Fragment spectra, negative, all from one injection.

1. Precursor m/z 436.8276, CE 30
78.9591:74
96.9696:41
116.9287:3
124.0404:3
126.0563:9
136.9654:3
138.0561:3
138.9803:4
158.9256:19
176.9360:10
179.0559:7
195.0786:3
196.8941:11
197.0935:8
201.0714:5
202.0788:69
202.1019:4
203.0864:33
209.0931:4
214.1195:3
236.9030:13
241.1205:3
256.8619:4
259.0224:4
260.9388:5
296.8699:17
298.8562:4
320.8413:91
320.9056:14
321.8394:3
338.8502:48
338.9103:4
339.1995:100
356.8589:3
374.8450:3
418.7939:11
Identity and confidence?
Losses from the precursor: H3PO4 to 338.8502. No confident formula. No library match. The spectrum may be mixed. RT = 5.8 min

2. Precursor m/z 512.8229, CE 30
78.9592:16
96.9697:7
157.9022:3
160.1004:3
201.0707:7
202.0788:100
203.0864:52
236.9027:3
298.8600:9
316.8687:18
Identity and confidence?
Reads as inorganic or metal-containing ion. A better scan would help confirm this. Confidence 0.77. The spectrum may be mixed. RT = 5.8 min

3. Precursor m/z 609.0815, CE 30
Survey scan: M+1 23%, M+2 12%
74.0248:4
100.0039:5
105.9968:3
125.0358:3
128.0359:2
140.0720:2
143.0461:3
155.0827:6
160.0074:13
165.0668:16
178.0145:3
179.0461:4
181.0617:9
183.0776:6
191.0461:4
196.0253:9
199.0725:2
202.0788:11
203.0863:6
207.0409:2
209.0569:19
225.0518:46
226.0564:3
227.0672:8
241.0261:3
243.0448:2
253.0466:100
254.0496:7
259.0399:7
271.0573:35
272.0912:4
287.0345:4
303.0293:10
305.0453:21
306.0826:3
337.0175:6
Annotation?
No confident formula. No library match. RT = 5.8 min

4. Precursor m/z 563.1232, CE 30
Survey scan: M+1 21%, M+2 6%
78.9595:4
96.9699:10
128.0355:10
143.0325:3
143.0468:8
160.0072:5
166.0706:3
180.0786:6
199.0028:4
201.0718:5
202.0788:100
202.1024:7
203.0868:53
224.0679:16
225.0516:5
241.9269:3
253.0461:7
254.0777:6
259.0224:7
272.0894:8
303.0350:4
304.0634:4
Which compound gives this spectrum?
No confident formula. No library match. RT = 5.8 min

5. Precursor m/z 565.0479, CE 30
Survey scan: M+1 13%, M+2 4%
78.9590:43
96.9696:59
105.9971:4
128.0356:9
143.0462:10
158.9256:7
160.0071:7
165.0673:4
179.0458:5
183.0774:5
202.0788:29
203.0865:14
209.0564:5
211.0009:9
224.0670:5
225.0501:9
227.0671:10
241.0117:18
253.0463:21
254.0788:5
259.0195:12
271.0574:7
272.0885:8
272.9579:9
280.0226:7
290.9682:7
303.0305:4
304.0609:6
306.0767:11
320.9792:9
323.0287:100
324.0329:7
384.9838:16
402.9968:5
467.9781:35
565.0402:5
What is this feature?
[M-H]- of C15H24N2O17P2; a weak lead is Uridine diphosphate glucose, O=c1nc(O)ccn1C1OC(COP(=O)(O)OP(=O)(O)OC2OC(CO)C(O)C(O)C2O)C(O)C1O or something close to it. Class: Pyrimidine nucleotides. Confidence 0.66. RT = 5.8 min.
Annotated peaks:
  78.9590 = O3P-
  96.9696 = H2O4P-
  128.0356 = C5H6NO3-
  143.0462 = C5H7N2O3-
  165.0673 = C8H9N2O2-
  179.0458 = C8H7N2O3-
  183.0774 = C8H11N2O3-
  209.0564 = C9H9N2O4-
  211.0009 = C5H8O7P-
  227.0671 = C9H11N2O5-
  241.0117 = C6H10O8P-
  253.0463 = C10H9N2O6-
  254.0788 = C8H17NO6P-
  271.0574 = C10H11N2O7-
  280.0226 = C8H11NO8P-
  290.9682 = C5H9O10P2-
  306.0767 = C14H15N2O4P-•
  323.0287 = C9H12N2O9P-
  384.9838 = C9H11N2O11P2-
Structure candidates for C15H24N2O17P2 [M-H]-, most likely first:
  Uridine diphosphate glucose, O=c1nc(O)ccn1C1OC(COP(=O)(O)OP(=O)(O)OC2OC(CO)C(O)C(O)C2O)C(O)C1O: 66%
  O=c1ccn(C2OC(COP(=O)(O)OP(=O)(O)OC3OC(C(O)CO)C(O)C3O)C(O)C2O)c(=O)[nH]1: 10%
  O=CC(O)C(O)C(O)C(CO)OP(=O)(OCC1OC(n2ccc(=O)[nH]c2=O)C(O)C1O)OP(=O)(O)O: 8%
  O=c1ccn(C2OC(COP(=O)(O)OP(=O)(O)OCC3(O)OC(CO)C(O)C3O)C(O)C2O)c(=O)[nH]1: 4%
  O=c1ccn(C2OC(COP(=O)(O)OP(=O)(O)OC3(CO)OCC(O)C(O)C3O)C(O)C2O)c(=O)[nH]1: 3%
  other: 9%

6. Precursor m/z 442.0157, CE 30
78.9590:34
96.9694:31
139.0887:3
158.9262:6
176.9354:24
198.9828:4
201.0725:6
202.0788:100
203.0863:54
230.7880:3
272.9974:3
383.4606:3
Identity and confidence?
Probably not a sample metabolite as such: copper adduct ion, CuC14H19O12-. Confidence 0.54. The spectrum may be mixed. RT = 5.8 min

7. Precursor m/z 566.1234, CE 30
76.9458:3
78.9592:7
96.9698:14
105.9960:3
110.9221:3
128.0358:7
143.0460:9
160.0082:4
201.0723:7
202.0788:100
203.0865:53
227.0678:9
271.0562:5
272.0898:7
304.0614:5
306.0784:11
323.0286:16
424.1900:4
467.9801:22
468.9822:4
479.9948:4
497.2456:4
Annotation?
Candidate ion formulas, none certain: C16H29N3O17P- 0.23. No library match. The spectrum may be mixed. RT = 5.8 min

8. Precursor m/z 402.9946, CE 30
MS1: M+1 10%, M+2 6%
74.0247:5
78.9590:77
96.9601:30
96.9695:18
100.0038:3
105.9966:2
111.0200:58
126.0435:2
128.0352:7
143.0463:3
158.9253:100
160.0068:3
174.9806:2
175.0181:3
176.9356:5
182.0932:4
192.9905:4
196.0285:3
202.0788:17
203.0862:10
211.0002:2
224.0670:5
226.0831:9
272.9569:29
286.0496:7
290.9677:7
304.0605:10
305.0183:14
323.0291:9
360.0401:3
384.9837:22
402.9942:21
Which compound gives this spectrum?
Ion formula C9H13N2O12P2-; adduct and structure open. Confidence 1.00. RT = 5.8 min.
Annotated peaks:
  74.0247 = C2H4NO2-
  78.9590 = O3P-
  96.9695 = H2O4P-
  111.0200 = C4H3N2O2-
  128.0352 = C5H6NO3-
  272.9569 = C5H7O9P2-
  290.9677 = C5H9O10P2-
  305.0183 = C9H10N2O8P-
  323.0291 = C9H12N2O9P-
  384.9837 = C9H11N2O11P2-
  402.9942 = C9H13N2O12P2- (precursor)

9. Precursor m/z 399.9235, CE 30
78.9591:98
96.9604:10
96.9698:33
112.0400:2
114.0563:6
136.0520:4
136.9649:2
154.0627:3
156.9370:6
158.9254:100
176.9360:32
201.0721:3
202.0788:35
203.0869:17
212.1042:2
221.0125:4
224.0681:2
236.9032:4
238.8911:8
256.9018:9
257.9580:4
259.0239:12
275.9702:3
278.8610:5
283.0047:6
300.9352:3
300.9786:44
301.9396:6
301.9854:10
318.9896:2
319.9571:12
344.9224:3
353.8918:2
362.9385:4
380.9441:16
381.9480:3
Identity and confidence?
Reads as inorganic or metal-containing ion. Confidence 0.65. RT = 5.9 min

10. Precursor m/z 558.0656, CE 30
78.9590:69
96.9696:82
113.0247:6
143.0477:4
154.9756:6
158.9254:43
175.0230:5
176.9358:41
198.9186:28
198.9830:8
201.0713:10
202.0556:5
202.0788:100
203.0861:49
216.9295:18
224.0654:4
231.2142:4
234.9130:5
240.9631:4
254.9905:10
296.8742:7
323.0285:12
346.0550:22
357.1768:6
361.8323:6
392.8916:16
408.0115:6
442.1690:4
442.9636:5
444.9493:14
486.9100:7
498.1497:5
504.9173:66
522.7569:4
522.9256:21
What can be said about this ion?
Best ion formula, uncertain: C15H22N5O14P2-. A better scan would help confirm this. Confidence 0.73. The spectrum may be mixed. RT = 5.9 min.
Annotated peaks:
  78.9590 = O3P-
  96.9696 = H2O4P-
  113.0247 = C5H5O3-
  143.0477 = C3H12O4P-
  323.0285 = C9H12N2O9P-
  442.9636 = C9H9N4O13P2-
Structure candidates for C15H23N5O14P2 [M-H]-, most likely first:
  ribofuranosyl-ADP, Nc1ncnc2c1ncn2C1OC(COP(=O)(O)OP(=O)(O)OC2OC(CO)C(O)C2O)C(O)C1O: 5%
  Nc1nc2c(ncn2C2OC(COP(=O)(O)OP(=O)(O)OCC3OCC(O)C3O)C(O)C2O)c(=O)[nH]1: 4%
  Adenosine 5'-diphosphoribose, Nc1ncnc2c1ncn2C1OC(COP(=O)(O)OP(=O)(O)OCC2OC(O)C(O)C2O)C(O)C1O: 4%
  other: 87%

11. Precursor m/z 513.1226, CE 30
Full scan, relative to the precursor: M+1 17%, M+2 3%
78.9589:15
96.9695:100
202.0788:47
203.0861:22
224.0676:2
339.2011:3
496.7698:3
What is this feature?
Candidate ion formulas, none certain: C16H26N4O13P- 0.27. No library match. RT = 5.9 min

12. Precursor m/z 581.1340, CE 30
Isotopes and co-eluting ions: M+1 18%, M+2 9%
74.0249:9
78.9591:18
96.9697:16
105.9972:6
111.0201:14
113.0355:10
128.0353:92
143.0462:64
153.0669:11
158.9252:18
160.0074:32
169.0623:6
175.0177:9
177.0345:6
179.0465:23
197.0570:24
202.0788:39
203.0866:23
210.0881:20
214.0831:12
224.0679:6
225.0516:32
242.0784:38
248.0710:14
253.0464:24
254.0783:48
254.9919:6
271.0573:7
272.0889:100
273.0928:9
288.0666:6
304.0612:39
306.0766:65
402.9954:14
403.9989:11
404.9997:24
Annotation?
No confident formula. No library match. RT = 5.9 min

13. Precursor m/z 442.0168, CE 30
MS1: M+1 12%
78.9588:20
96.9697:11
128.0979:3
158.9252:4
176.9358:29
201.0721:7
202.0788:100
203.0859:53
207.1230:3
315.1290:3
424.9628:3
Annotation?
Probably not a sample metabolite as such: copper adduct ion, CuC14H19O12-. Confidence 0.54. RT = 5.9 min

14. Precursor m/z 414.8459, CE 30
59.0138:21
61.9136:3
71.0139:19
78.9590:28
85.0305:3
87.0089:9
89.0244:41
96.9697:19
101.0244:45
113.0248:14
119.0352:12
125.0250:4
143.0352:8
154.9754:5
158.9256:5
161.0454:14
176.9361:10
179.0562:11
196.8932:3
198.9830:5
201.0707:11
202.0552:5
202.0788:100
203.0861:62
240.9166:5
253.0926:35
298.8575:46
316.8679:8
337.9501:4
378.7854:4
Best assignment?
Reads as inorganic or metal-containing ion. A better scan would help confirm this. Confidence 0.78. The spectrum may be mixed. RT = 5.9 min

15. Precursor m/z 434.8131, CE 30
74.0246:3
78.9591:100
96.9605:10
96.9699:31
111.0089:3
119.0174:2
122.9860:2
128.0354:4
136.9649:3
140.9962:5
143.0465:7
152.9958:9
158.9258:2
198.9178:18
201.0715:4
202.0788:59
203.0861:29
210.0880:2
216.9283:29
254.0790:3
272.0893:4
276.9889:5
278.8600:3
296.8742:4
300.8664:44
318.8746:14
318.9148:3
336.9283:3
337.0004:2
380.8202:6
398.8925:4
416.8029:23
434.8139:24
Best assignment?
Reads as inorganic or metal-containing ion. Confidence 0.65. The spectrum may be mixed. RT = 5.9 min

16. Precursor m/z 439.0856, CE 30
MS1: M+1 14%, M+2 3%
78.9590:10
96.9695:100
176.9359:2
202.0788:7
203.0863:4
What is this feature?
Candidate ion formulas, none certain: C13H20N4O11P- 0.44. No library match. RT = 5.9 min

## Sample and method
Mass spectrometer: Thermo Orbitrap Exploris 120
Preparation in this study: Cells scraped in cold 80% methanol, sonicated, dried under nitrogen, reconstituted; HILIC (BEH Amide) negative-mode Orbitrap Exploris 120, m/z 70-1050, MS2 HCD; pooled QC injected every 10 runs.
Run type: pooled QC
Sample metadata: chromatography: HILIC; ACQUITY UPLC BEH Amide (150 x 2.1 mm, 1.7 μm); material: Tumor cells
Title: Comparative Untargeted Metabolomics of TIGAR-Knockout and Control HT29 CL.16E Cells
